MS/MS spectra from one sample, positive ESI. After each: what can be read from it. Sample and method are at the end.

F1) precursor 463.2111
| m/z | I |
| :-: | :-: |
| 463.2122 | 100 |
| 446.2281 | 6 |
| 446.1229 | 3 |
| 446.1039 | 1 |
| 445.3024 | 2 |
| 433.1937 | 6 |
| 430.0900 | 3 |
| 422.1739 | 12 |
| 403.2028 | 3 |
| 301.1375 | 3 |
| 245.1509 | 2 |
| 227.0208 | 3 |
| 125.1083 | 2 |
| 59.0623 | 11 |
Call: No annotation. Eluted at 1.0 min.

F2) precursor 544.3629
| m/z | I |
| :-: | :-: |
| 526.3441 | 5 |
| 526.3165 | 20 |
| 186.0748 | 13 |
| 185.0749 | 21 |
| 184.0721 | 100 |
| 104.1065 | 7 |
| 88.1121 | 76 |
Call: By mass alone: 104.1065 C5H14NO+, 88.1121 C5H14N+. Eluted at 1.0 min.

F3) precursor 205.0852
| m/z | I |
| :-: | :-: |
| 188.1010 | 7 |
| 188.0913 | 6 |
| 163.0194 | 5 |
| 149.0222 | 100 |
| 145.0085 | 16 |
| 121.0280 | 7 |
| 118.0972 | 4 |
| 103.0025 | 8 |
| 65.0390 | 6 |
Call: Tentatively Monobutyl phthalate, CCCCOC(=O)c1ccccc1C(=O)O or a related isomer (C12H14O4, [M+H-H2O]+). Likely class: Benzene and substituted derivatives. A better scan would help confirm this. (p = 0.60). Eluted at 1.0 min.
Ranked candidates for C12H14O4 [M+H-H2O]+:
- Monobutyl phthalate, CCCCOC(=O)c1ccccc1C(=O)O (0.46)
- none of these (0.54)
Assigned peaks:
- 65.0390: C5H5+
- 121.0280: C7H5O2+ (loss of C5H8O)
- 149.0222: C8H5O3+ (loss of C4H8)

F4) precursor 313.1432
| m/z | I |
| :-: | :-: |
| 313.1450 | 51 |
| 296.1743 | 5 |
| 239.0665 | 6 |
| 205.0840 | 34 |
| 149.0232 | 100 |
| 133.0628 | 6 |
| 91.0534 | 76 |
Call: Likely Benzyl butyl phthalate, CCCCOC(=O)c1ccccc1C(=O)OCc1ccccc1 or a close isomer (C19H20O4, [M+H]+). Likely class: Benzene and substituted derivatives. (p = 0.72). Eluted at 1.0 min.
Ranked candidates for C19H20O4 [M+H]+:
- Benzyl butyl phthalate, CCCCOC(=O)c1ccccc1C(=O)OCc1ccccc1 (0.72)
- none of these (0.28)
Assigned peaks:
- 91.0534: C7H7+
- 149.0232: C8H5O3+
- 205.0840: C12H13O3+
- 313.1450: precursor

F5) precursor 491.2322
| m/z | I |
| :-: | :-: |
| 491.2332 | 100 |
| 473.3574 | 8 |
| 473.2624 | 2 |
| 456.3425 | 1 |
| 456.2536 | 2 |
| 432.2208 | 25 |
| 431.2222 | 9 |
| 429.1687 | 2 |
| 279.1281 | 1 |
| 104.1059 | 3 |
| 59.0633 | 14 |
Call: Ion formula probably C24H35N4O5S+. This spectrum alone may not be enough to confirm it. Eluted at 1.1 min.

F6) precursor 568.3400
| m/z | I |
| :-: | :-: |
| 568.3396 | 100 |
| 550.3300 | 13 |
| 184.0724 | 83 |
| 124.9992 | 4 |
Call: A weak lead: LPC 22:6, C30H50NO7P, [M+H]+. (p = 0.65). Eluted at 1.1 min.
Assigned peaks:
- 124.9992: C2H6O4P+
- 184.0724: C5H15NO4P+
- 550.3300: C30H49NO6P+ (loss of H2O)
- 568.3396: precursor

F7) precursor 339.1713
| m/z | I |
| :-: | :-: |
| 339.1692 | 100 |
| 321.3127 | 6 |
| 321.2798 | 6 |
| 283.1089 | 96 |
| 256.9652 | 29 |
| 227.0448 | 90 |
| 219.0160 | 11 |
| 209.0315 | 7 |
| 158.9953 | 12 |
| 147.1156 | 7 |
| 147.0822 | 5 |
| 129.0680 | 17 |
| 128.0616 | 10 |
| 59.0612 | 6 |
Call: Ion formula probably C20H23N2O3+. (p = 0.63). Eluted at 1.1 min.
Assigned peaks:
- 59.0612: C2H7N2+
- 128.0616: C10H8+•
- 147.1156: C11H15+
- 227.0448: C12H7N2O3+
- 283.1089: C16H15N2O3+ (loss of C4H8)
- 339.1692: precursor

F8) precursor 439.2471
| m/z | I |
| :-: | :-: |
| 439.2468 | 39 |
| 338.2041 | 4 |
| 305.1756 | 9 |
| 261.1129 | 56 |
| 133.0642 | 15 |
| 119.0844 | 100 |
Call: Ion formula probably C27H35O5+. (p = 0.57). Eluted at 1.1 min.
Assigned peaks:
- 119.0844: C9H11+
- 133.0642: C9H9O+
- 261.1129: C15H17O4+
- 305.1756: C18H25O4+
- 439.2468: precursor

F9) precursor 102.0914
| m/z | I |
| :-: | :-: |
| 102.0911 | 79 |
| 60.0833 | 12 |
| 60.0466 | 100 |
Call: Ion formula probably C5H12NO+. Eluted at 1.1 min.

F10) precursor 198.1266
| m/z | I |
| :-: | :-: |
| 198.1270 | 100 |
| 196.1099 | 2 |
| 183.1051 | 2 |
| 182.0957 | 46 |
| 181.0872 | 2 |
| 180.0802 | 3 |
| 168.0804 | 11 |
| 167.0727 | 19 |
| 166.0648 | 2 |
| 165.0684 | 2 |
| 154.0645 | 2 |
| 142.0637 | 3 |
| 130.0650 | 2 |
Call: Ion C14H16N+, likely [M+H]+ of C14H15N; structure open. (p = 0.83). Eluted at 1.1 min.
Assigned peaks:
- 130.0650: C9H8N+ (loss of C5H8)
- 142.0637: C10H8N+ (loss of C4H8)
- 154.0645: C11H8N+ (loss of C3H8)
- 168.0804: C12H10N+ (loss of C2H6)
- 182.0957: C13H12N+ (loss of CH4)
- 198.1270: precursor

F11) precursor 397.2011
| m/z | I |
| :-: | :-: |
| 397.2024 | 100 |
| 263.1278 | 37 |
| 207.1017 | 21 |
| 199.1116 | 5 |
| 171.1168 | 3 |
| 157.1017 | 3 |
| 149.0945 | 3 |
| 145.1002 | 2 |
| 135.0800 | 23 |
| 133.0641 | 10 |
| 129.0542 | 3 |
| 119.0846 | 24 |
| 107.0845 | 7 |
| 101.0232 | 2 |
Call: Ion formula probably C24H29O5+. (p = 0.58). Eluted at 1.1 min.
Ranked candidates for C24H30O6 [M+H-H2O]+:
- Dimethyldibenzylidene sorbitol, Cc1ccc(C2OC3COC(c4ccc(C)c(C)c4)OC3C(C(O)CO)O2)cc1C (0.10)
- Cc1cc(C)cc(C2OC3COC(c4cc(C)cc(C)c4)OC3C(C(O)CO)O2)c1 (0.03)
- none of these (0.87)
Assigned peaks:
- 101.0232: C4H5O3+
- 107.0845: C8H11+
- 119.0846: C9H11+
- 129.0542: C6H9O3+
- 133.0641: C9H9O+
- 135.0800: C9H11O+
- 145.1002: C11H13+
- 157.1017: C12H13+
- 171.1168: C13H15+
- 199.1116: C14H15O+
- 207.1017: C12H15O3+
- 263.1278: C15H19O4+
- 397.2024: precursor

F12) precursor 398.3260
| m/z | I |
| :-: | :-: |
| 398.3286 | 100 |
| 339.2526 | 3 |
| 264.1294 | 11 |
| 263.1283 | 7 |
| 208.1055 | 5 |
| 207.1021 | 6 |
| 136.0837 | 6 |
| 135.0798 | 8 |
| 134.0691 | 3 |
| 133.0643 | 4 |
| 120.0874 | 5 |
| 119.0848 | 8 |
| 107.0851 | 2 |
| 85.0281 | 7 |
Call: Ion formula probably C23H44NO4+. Eluted at 1.1 min.

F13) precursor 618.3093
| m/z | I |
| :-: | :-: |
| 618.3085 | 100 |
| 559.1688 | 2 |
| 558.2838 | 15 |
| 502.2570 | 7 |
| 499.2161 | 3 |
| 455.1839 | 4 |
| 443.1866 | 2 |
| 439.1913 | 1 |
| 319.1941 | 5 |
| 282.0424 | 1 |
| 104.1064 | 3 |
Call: Losses from the precursor: C2H4O2 to 558.2838. By mass alone: 104.1064 C5H14NO+. Commonly read as 104.1064 (choline), though other structures fit. Eluted at 1.2 min.

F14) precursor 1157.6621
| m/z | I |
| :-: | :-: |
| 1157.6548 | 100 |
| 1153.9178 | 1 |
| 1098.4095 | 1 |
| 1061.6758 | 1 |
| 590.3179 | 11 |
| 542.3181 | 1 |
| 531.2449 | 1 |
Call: Ion formula probably C60H100N2NaO14P2+. This ion alone may not settle the call. Eluted at 1.2 min.

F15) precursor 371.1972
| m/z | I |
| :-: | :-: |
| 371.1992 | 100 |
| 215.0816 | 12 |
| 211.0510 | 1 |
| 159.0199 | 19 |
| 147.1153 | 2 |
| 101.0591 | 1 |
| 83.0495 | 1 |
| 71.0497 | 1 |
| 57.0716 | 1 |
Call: Likely metal adduct ion. (p = 0.51). Eluted at 1.3 min.

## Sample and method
Organism or sample type: Mus musculus
Time: 24 weeks of age
Strain: C57BL/6
Treatment: control diet
Material: plasma
Data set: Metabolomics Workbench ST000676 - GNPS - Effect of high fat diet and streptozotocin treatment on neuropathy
